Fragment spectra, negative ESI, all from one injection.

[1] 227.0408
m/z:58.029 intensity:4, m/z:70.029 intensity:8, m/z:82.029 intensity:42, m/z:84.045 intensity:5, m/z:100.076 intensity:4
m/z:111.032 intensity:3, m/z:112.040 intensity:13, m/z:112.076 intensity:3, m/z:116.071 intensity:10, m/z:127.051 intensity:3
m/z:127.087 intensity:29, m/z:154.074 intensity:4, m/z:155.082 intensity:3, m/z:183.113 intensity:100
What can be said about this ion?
Tentative composition C7H7N4O5-. Another ion of the same compound would help confirm this. The spectrum may be mixed. It comes off at 1.9 min. CE 57.

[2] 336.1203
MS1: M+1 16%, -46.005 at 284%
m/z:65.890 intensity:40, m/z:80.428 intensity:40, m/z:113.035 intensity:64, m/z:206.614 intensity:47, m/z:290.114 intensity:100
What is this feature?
Precursor loses CH2O2 to 290.114. Tentative composition C15H18N3O6-. Confidence 0.71. It comes off at 1.9 min. CE 57.

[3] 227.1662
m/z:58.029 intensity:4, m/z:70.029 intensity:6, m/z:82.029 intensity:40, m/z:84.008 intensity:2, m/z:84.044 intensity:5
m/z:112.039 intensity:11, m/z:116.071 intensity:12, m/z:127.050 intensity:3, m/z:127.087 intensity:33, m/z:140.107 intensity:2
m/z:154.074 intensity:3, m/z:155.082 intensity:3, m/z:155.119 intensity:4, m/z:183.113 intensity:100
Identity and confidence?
No confident match or formula. The spectrum may be mixed. It comes off at 1.9 min. CE 57.

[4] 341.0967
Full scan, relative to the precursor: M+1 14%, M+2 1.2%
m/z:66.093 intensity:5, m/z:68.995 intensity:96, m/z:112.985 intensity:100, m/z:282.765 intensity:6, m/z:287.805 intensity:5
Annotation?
[M+CF3COO]- of C10H16N2O4; a weak lead is Pyroglutamylvaline, CC(C)C(NC(=O)C1CCC(=O)N1)C(=O)O or something close to it. Another ion of the same compound would help confirm this. Confidence 0.57. It comes off at 1.9 min. CE 57.

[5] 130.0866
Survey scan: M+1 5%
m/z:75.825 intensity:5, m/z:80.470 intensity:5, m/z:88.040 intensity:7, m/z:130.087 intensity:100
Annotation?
Precursor loses C3H6 to 88.040. Composition C6H12NO2-; not identified further. This scan alone may not settle the call. It comes off at 1.9 min. CE 57.

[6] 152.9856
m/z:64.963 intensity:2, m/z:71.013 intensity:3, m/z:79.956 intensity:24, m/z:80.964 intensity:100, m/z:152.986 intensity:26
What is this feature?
[M-H]- of C3H6O5S; best candidate, uncertain: 3-Sulfopropanoic acid, O=C(O)CCS(=O)(=O)O. Likely class: Organic sulfonic acids and derivatives. Confidence 0.58. It comes off at 1.9 min. CE 57.
Candidates for C3H6O5S [M-H]-, with the chance of each: 3-Sulfopropanoic acid, O=C(O)CCS(=O)(=O)O 58%; 3-hydroxy-2-oxopropane-1-sulfonic acid, O=C(CO)CS(=O)(=O)O 5%; other 37%

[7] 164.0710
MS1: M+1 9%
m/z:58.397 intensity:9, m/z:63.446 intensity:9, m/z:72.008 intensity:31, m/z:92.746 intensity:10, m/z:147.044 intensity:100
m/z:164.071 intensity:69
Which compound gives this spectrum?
Precursor loses NH3 to 147.044. Phenylalanine, NC(Cc1ccccc1)C(=O)O; C9H11NO2, [M-H]-. No standard was run. Confidence 0.97. It comes off at 1.9 min. CE 57.
Candidates for C9H11NO2 [M-H]-, with the chance of each: Phenylalanine, NC(Cc1ccccc1)C(=O)O 97%; other 3%

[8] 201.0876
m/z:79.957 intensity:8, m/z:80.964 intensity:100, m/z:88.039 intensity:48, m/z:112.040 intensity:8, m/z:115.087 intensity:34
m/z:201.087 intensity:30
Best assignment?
Precursor loses C3H2O3 to 115.087. Main product ions: 115.087 C5H11N2O-, 112.040 C5H6NO2-, 88.039 C3H6NO2-. Composition C8H13N2O4-; not identified further. The spectrum may be mixed. It comes off at 2.0 min. CE 57.

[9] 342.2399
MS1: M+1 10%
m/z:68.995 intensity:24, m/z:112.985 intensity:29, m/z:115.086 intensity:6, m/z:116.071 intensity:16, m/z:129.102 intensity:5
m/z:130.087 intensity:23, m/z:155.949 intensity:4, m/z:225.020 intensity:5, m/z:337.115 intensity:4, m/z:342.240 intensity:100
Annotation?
Peaks explained: 130.087 C6H12NO2-, 116.071 C5H10NO2-. Ion C17H32N3O4-, likely [M-H]- of C17H33N3O4; structure open. It comes off at 2.0 min. CE 57.

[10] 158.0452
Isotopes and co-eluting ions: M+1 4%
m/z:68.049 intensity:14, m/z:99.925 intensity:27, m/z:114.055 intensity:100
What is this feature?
Precursor loses CO2 to 114.055. Fragment formulas: 114.055 C5H8NO2-, 68.049 C4H6N-. Ion C6H8NO4-, likely [M-H]- of C6H9NO4; structure open. Confidence 0.86. It comes off at 2.0 min. CE 57.

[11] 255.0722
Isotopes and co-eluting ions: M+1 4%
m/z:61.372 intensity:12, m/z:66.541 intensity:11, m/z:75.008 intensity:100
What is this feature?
Precursor loses C6H12O6 to 75.008. Composition C8H15O9-; not identified further. This scan alone may not settle the call. Confidence 0.90. It comes off at 2.0 min. CE 57.
Candidates, with the chance of each: Gluconic acid, O=C(O)C(O)C(O)C(O)C(O)CO as [M+CH3COO]- 29%; 2,3,4,5,6,7,8-heptahydroxyoctanoic acid, O=C(O)C(O)C(O)C(O)C(O)C(O)C(O)CO as [M-H]- 7%; other 64%

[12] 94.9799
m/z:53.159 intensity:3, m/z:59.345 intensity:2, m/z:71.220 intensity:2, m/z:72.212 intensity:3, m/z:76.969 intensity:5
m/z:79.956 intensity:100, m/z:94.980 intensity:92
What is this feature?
[M-H]- of CH4O3S, probably Methanesulfonic acid, CS(=O)(=O)O. This scan alone may not settle the call. Confidence 0.76. It comes off at 2.0 min. CE 57.
Candidates for CH4O3S [M-H]-, with the chance of each: Methanesulfonic acid, CS(=O)(=O)O 76%; other 24%

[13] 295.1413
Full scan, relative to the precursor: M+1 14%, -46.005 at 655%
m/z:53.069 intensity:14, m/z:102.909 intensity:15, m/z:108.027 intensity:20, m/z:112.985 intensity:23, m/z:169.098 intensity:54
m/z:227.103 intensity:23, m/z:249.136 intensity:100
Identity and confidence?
Precursor loses CH2O2 to 249.136. Fragment formulas: 249.136 C12H17N4O2-, 227.103 C10H15N2O4-, 169.098 C8H13N2O2-. Tentative composition C13H19N4O4-. Confidence 0.52. It comes off at 2.0 min. CE 57.

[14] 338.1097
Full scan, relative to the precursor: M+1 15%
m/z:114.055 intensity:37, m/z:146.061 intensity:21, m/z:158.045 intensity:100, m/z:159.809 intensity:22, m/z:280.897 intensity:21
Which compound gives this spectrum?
Precursor loses C6H12O6 to 158.045. Tentative composition C12H20NO10-. This scan alone may not settle the call. Confidence 0.86. It comes off at 2.0 min. CE 57.

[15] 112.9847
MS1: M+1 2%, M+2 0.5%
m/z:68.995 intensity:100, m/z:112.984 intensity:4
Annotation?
Precursor loses CO2 to 68.995. [M-H]- of C2HF3O2; best candidate, uncertain: Trifluoroacetic acid, O=C(O)C(F)(F)F. Confidence 0.60. It comes off at 2.0 min. CE 57.
Candidates for C2HF3O2 [M-H]-, with the chance of each: Trifluoroacetic acid, O=C(O)C(F)(F)F 60%; other 40%

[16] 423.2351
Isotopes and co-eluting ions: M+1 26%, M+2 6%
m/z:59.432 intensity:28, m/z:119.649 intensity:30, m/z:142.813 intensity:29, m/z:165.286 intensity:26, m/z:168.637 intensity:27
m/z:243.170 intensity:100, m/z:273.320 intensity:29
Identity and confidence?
Precursor loses C6H12O6 to 243.170. Tentative composition C18H35N2O9-. Another ion of the same compound would help confirm this. Much of the strong signal is not assigned to this ion. It comes off at 2.0 min. CE 57.

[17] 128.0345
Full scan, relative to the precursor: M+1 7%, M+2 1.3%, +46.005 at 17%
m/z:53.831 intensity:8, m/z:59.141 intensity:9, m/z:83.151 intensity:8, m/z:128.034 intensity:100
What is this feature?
Composition C5H6NO3-; not identified further. This scan alone may not settle the call. It comes off at 2.0 min. CE 57.

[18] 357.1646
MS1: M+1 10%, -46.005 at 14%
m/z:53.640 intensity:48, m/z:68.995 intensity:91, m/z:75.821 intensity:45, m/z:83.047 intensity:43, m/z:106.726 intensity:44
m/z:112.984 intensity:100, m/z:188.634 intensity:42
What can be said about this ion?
Composition C14H24F3N2O5-; not identified further. Another ion of the same compound would help confirm this. It comes off at 2.0 min. CE 57.

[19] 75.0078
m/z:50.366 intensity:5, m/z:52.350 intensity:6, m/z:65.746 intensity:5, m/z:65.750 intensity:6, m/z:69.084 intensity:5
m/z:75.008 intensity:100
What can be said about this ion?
Tentative composition C2H3O3-. This scan alone may not settle the call. It comes off at 2.0 min. CE 57.

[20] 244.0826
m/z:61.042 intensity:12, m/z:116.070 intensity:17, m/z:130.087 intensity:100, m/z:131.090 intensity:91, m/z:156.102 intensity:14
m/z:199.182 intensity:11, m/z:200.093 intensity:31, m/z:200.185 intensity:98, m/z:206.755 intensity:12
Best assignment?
Precursor loses CO2 to 200.093. Peaks explained: 200.093 C9H14NO4-, 130.087 C6H12NO2-, 116.070 C5H10NO2-. Tentative composition C10H14NO6-. The spectrum may be mixed. It comes off at 2.0 min. CE 57.

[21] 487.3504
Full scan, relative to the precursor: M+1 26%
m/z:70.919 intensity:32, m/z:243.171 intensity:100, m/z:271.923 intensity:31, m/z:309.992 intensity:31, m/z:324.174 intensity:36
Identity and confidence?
Composition C24H47N4O6-; not identified further. Another ion of the same compound would help confirm this. Much of the strong signal is not assigned to this ion. It comes off at 2.0 min. CE 57.

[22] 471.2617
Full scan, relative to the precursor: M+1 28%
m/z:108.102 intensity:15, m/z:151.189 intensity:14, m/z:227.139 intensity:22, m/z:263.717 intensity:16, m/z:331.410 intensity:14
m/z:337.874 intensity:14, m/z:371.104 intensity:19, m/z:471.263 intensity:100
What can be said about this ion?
Tentative composition C25H35N4O5-. Another ion of the same compound would help confirm this. It comes off at 2.0 min. CE 57.

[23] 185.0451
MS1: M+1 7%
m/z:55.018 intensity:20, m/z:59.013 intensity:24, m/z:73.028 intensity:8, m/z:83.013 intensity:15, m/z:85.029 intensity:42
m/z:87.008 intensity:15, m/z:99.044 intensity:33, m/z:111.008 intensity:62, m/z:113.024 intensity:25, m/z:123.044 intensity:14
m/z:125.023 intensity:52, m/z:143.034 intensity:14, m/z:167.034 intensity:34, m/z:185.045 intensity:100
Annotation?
Precursor loses H2O to 167.034, C2H2O to 143.034, C2H4O2 to 125.023, C3H2O3 to 99.044. Tentative composition C8H9O5-. This spectrum alone may not be enough to confirm it. Confidence 0.57. It comes off at 2.0 min. CE 57.

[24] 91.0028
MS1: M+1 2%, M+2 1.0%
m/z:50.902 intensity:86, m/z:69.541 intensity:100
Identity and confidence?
Likely inorganic or metal-containing ion. This scan alone may not settle the call. Confidence 0.78. It comes off at 2.1 min. CE 57.

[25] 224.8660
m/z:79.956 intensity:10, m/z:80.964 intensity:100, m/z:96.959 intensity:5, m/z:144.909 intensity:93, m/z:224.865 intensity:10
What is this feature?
Likely inorganic or metal-containing ion. Confidence 0.80. It comes off at 2.1 min. CE 57.

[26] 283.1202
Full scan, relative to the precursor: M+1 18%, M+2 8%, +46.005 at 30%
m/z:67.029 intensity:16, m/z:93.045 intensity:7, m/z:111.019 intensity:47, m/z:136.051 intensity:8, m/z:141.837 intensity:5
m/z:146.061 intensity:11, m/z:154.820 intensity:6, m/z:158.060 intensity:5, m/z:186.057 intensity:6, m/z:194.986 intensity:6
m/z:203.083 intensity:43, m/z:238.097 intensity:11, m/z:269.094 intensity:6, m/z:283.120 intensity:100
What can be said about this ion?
Precursor loses CH3NO to 238.097. Likely CYCLO(-HIS-PHE), O=C1NC(Cc2cnc[nH]2)C(=O)NC1Cc1ccccc1 or a close isomer (C15H16N4O2, [M-H]-). Confidence 0.72. It comes off at 2.1 min. CE 57.
Candidates for C15H16N4O2 [M-H]-, with the chance of each: CYCLO(-HIS-PHE), O=C1NC(Cc2cnc[nH]2)C(=O)NC1Cc1ccccc1 72%; other 28%

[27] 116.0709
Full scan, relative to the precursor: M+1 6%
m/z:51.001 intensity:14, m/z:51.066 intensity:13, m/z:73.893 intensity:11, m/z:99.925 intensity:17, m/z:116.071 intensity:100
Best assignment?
Tentative composition C5H10NO2-. Possibly formed in the source. It comes off at 2.1 min. CE 57.

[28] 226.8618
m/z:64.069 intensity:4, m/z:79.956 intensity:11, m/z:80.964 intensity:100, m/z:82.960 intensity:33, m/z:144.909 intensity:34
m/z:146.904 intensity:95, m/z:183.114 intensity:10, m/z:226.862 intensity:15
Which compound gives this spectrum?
Likely inorganic or metal-containing ion. Confidence 0.80. The spectrum may be mixed. It comes off at 2.1 min. CE 57.

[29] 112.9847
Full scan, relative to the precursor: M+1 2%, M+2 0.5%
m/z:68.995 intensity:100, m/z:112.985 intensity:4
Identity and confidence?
Precursor loses CO2 to 68.995. [M-H]- of C2HF3O2, probably Trifluoroacetic acid, O=C(O)C(F)(F)F. This scan alone may not settle the call. Confidence 0.77. It comes off at 2.1 min. CE 57.
Candidates for C2HF3O2 [M-H]-, with the chance of each: Trifluoroacetic acid, O=C(O)C(F)(F)F 77%; other 23%

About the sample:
Acquired on: Thermo Q Exactive HF hybrid Orbitrap
Material: bacterial growth medium
Run type: medium control
Medium: Brain Heart Infusion
Dose: 20 µM
Treatment: Lofexidinehydrochloride
This injection: sample source: bacterial growth media
Study: Bioaccumulation and degradation of drugs in stool-derived communities
